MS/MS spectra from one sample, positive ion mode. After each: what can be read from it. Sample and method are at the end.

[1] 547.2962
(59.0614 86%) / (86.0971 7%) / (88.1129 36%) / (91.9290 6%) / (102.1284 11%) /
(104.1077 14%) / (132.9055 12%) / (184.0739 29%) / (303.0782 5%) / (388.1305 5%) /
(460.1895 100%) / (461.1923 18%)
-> By mass alone: 104.1077 C5H14NO+, 102.1284 C6H16N+, 88.1129 C5H14N+, 86.0971 C5H12N+, 59.0614 C2H7N2+. Retention time: 2.0 min.

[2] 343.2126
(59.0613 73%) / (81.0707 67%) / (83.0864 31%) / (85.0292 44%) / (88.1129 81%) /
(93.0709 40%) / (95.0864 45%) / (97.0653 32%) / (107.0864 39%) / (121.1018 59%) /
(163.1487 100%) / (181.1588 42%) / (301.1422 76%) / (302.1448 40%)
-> Mass differences fit C6H10O5 to 181.1588, C6H12O6 to 163.1487. By mass alone: 163.1487 C12H19+, 121.1018 C9H13+, 107.0864 C8H11+, 95.0864 C7H11+, 93.0709 C7H9+, 88.1129 C5H14N+, 85.0292 C4H5O2+, 83.0864 C6H11+, 81.0707 C6H9+, 59.0613 C2H7N2+. Retention time: 2.1 min.

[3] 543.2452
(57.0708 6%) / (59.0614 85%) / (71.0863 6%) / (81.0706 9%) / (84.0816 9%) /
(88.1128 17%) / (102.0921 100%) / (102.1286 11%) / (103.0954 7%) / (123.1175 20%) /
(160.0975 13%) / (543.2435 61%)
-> By mass alone: 123.1175 C9H15+, 102.1286 C6H16N+, 88.1128 C5H14N+, 84.0816 C5H10N+, 81.0706 C6H9+, 71.0863 C5H11+, 59.0614 C2H7N2+, 57.0708 C4H9+. Retention time: 1.9 min.

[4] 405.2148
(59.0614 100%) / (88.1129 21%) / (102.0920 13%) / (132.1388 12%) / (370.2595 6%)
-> By mass alone: 132.1388 C7H18NO+, 88.1129 C5H14N+, 59.0614 C2H7N2+. Retention time: 1.9 min.

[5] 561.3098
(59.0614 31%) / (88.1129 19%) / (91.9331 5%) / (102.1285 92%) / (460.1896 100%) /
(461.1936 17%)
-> By mass alone: 102.1285 C6H16N+, 88.1129 C5H14N+, 59.0614 C2H7N2+. Retention time: 2.0 min.

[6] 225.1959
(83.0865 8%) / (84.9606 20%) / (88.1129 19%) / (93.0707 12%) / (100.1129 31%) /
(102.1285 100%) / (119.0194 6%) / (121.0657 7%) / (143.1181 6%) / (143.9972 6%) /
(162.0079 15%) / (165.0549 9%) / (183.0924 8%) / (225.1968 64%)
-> Tentatively Dicyclohexylurea, O=C(NC1CCCCC1)NC1CCCCC1 (C13H24N2O, [M+H]+). (p = 0.56). Retention time: 2.3 min.
Assigned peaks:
  225.1968 precursor
  143.1181 C7H15N2O+ loss of C6H10
  121.0657 C8H9O+ loss of C5H16N2
  102.1285 C6H16N+ loss of C7H9NO
  100.1129 C6H14N+ loss of C7H11NO
  93.0707 C7H9+ loss of C6H16N2O
  88.1129 C5H14N+ loss of C8H11NO
  83.0865 C6H11+ loss of C7H14N2O
Candidates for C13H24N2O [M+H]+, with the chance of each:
  Dicyclohexylurea, O=C(NC1CCCCC1)NC1CCCCC1 0.56
  other 0.44

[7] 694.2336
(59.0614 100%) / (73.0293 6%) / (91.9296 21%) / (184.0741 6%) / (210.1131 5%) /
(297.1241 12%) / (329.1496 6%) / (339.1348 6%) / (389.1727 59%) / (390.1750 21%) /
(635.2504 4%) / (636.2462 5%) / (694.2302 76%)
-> By mass alone: 73.0293 C3H5O2+, 59.0614 C2H7N2+. Retention time: 1.9 min.

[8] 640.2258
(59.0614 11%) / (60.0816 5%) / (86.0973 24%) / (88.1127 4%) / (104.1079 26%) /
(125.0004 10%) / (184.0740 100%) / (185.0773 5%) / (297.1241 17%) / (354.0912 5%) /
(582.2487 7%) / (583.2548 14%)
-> By mass alone: 104.1079 C5H14NO+, 86.0973 C5H12N+, 60.0816 C3H10N+, 59.0614 C2H7N2+. Commonly read as 104.1079 (choline), though other structures fit. Retention time: 2.0 min.

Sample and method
Organism or sample type: Homo sapiens
MS platform: Q-Exactive
Preparation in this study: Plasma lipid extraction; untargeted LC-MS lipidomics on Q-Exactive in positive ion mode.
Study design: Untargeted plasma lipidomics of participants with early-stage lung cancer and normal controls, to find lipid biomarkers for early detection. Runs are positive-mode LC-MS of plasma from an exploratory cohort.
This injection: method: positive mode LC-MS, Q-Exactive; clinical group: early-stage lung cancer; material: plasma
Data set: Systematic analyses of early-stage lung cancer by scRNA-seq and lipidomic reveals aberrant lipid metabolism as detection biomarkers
